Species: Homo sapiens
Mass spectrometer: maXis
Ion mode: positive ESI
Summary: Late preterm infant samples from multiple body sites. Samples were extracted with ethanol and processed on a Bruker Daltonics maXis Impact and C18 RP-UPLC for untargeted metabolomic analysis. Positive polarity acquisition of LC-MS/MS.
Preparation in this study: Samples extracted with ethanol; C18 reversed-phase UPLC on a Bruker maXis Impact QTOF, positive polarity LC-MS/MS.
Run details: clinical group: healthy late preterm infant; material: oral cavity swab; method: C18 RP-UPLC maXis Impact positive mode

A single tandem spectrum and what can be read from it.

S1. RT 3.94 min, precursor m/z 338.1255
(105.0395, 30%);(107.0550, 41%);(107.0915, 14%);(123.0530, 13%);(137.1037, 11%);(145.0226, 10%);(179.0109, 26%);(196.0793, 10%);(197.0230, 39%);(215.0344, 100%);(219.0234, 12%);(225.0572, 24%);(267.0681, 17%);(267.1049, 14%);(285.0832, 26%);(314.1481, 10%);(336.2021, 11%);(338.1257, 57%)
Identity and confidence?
Formula: undetermined. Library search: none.
